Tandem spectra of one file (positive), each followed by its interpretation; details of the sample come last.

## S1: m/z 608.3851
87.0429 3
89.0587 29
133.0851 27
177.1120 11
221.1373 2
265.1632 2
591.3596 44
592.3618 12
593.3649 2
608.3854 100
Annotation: The ion is C26H58NO14+. Likely class: Organooxygen compounds. Eluted at 2.8 min.

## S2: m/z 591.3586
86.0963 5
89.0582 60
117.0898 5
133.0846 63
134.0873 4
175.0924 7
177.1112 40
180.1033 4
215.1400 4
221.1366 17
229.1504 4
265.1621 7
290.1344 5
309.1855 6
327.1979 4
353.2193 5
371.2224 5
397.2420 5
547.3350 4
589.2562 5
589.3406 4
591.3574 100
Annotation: [M+H]+ of C26H54O14, probably HO-PEG13-OH, OCCOCCOCCOCCOCCOCCOCCOCCOCCOCCOCCOCCOCCO. Likely class: Organooxygen compounds. This scan alone may not settle the call. Eluted at 2.8 min.
Chance of each structure for C26H54O14 [M+H]+: HO-PEG13-OH, OCCOCCOCCOCCOCCOCCOCCOCCOCCOCCOCCOCCOCCO: 79% | other: 21%

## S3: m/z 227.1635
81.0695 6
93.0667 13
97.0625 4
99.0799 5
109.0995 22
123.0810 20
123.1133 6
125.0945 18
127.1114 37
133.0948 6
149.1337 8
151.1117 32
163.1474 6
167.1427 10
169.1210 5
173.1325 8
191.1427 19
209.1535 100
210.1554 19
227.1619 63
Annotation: Mass differences fit 2 H2O to 191.1427, C2H4O2 to 167.1427. Likely formula C13H22O3 ([M+H]+, ion C13H23O3+). Eluted at 2.8 min.

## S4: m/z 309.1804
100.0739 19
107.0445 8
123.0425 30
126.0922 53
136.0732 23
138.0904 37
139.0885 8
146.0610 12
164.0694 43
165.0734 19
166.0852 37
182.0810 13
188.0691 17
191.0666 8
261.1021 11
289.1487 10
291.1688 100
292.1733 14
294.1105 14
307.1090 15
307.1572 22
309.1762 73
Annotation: Mass differences fit H2O to 291.1688. Small ions: 138.0904 C8H12NO+. Formula: undetermined. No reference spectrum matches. Eluted at 2.8 min.

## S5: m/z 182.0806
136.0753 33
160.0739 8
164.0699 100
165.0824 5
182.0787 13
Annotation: Mass differences fit H2O to 164.0699, CH2O2 to 136.0753. Likely formula C9H11NO3 ([M+H]+, ion C9H12NO3+). This scan alone may not settle the call. Eluted at 2.8 min.

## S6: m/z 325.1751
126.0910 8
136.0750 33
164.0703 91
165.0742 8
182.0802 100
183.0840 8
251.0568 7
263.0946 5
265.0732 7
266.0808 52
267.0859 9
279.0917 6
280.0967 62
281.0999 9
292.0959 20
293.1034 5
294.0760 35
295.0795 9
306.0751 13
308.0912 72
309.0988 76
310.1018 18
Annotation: Ion formula probably C16H25N2O5+. Eluted at 2.8 min.

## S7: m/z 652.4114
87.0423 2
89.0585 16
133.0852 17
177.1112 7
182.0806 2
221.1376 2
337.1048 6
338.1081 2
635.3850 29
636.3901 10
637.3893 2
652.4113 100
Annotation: [M+NH4]+ of C28H58O15, probably HO-PEG14-OH, OCCOCCOCCOCCOCCOCCOCCOCCOCCOCCOCCOCCOCCOCCO. Eluted at 2.9 min.

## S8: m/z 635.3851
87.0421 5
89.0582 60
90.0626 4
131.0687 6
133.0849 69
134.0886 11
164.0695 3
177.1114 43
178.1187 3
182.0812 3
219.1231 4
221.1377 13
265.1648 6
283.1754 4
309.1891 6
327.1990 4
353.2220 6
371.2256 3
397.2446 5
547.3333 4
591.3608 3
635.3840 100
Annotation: [M+H]+ of C28H58O15, probably HO-PEG14-OH, OCCOCCOCCOCCOCCOCCOCCOCCOCCOCCOCCOCCOCCOCCO. Likely class: Organooxygen compounds. This scan alone may not settle the call. Eluted at 2.9 min.
Chance of each structure for C28H58O15 [M+H]+: HO-PEG14-OH, OCCOCCOCCOCCOCCOCCOCCOCCOCCOCCOCCOCCOCCOCCO: 78% | other: 22%

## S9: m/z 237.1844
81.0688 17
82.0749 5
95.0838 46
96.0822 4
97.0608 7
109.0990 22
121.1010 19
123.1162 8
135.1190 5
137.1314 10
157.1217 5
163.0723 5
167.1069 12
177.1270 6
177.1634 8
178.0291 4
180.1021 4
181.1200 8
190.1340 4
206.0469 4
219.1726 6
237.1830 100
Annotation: Mass differences fit H2O to 219.1726, C4H8 to 181.1200, C2H4O2 to 177.1634. The ion is C15H25O2+. Eluted at 2.9 min.

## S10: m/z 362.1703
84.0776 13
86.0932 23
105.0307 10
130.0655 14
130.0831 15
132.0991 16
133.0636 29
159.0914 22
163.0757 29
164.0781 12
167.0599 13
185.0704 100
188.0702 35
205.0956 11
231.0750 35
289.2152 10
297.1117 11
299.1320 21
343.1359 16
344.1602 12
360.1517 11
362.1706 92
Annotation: Mass differences fit C8H13NO5 to 159.0914. Likely formula C18H23N3O5 ([M+H]+, ion C18H24N3O5+). Eluted at 2.9 min.

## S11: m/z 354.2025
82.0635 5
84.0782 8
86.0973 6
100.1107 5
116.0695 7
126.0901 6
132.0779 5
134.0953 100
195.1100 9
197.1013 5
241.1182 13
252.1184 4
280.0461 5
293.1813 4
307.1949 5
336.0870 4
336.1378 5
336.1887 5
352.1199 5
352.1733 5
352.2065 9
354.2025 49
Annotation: Small ions: 134.0953 C9H12N+, 116.0695 C5H10NO2+. Tentative formulas, best first: C17H28N3O5+, score 0.26. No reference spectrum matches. Eluted at 2.9 min.

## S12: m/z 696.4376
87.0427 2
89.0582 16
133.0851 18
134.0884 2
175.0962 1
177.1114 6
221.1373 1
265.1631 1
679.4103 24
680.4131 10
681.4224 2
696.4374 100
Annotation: [M+NH4]+ of C30H62O16, probably HO-PEG15-OH, OCCOCCOCCOCCOCCOCCOCCOCCOCCOCCOCCOCCOCCOCCOCCO. Eluted at 2.9 min.

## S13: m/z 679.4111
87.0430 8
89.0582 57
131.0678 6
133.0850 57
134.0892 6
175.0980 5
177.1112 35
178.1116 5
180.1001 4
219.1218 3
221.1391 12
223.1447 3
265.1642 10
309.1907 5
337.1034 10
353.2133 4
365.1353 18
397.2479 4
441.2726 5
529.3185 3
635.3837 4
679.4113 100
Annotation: Tentatively HO-PEG15-OH, OCCOCCOCCOCCOCCOCCOCCOCCOCCOCCOCCOCCOCCOCCOCCO (C30H62O16, [M+H]+). Likely class: Organooxygen compounds. This scan alone may not settle the call. Eluted at 2.9 min.
Chance of each structure for C30H62O16 [M+H]+: HO-PEG15-OH, OCCOCCOCCOCCOCCOCCOCCOCCOCCOCCOCCOCCOCCOCCOCCO: 65% | other: 35%

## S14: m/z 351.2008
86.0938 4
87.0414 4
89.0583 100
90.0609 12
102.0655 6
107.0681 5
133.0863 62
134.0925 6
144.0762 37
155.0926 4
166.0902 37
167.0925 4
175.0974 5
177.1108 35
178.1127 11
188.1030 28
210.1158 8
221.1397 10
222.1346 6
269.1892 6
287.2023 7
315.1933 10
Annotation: Small ions: 144.0762 C5H10N3O2+, 102.0655 C3H8N3O+. Formula: undetermined. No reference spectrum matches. Eluted at 2.9 min.

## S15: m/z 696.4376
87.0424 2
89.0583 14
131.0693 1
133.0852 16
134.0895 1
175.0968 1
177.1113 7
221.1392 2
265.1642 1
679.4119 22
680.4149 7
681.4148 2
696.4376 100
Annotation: The ion is C30H66NO16+. Likely class: Organooxygen compounds. This scan alone may not settle the call. Eluted at 2.9 min.

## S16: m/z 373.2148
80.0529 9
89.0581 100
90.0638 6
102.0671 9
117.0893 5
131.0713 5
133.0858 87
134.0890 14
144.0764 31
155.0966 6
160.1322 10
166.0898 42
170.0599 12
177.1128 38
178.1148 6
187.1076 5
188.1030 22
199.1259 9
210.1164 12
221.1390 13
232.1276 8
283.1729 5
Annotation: Likely magnesium adduct ion: MgC11H33N4O8+. Eluted at 3.0 min.

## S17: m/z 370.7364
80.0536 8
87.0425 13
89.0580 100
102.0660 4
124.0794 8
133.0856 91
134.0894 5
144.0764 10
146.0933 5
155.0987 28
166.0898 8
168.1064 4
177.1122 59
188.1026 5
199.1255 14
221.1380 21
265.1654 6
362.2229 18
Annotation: Small ions: 144.0764 C5H10N3O2+, 133.0856 C6H13O3+. Commonly read as 133.0856 (polyethylene glycol unit), though other structures fit. Formula: undetermined. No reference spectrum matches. Eluted at 3.0 min.

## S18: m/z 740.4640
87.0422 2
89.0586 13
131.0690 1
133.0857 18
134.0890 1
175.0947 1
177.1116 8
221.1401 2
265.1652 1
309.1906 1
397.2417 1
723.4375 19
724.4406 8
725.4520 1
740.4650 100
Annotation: Small ions: 133.0857 C6H13O3+, 89.0586 C4H9O2+. Commonly read as 133.0857 (polyethylene glycol unit), 89.0586 (polyethylene glycol unit), though other structures fit. Formula: undetermined. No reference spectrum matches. Eluted at 3.0 min.

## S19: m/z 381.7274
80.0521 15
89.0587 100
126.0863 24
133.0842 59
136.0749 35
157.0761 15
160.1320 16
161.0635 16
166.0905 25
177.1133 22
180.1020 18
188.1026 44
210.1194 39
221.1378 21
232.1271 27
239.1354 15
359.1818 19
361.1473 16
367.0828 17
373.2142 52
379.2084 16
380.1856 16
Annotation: Small ions: 136.0749 C8H10NO+, 89.0587 C4H9O2+. Commonly read as 136.0749 (tyrosine immonium), 89.0587 (polyethylene glycol unit), though other structures fit. Formula: undetermined. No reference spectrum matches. Eluted at 3.0 min.

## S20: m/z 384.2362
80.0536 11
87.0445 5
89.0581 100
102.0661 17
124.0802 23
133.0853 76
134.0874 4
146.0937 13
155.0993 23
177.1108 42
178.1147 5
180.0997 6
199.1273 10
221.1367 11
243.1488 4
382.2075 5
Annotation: Ion formula probably C20H34NO6+. This scan alone may not settle the call. Much of the strong signal is not assigned to this ion. Eluted at 3.0 min.

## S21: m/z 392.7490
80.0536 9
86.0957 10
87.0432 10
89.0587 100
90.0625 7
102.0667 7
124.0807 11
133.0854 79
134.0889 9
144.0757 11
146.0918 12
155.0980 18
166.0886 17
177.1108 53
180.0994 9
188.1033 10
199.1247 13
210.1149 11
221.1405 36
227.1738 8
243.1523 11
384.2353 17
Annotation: Small ions: 146.0918 C5H12N3O2+, 144.0757 C5H10N3O2+, 133.0854 C6H13O3+, 89.0587 C4H9O2+, 86.0957 C5H12N+. Commonly read as 133.0854 (polyethylene glycol unit), 89.0587 (polyethylene glycol unit), though other structures fit. Formula: undetermined. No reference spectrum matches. Eluted at 3.0 min.

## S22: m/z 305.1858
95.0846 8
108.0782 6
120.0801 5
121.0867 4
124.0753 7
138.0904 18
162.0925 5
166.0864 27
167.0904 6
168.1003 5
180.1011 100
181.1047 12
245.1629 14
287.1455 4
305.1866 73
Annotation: Mass differences fit C2H4O2 to 245.1629. Small ions: 138.0904 C8H12NO+, 124.0753 C7H10NO+, 95.0846 C7H11+. Tentative formulas, best first: C17H25N2O3+, score 0.45. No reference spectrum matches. Eluted at 3.0 min.

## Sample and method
Sample origin: Homo sapiens
Mass spectrometer: maXis
This injection: material: feces
Title: Danone fermentation study
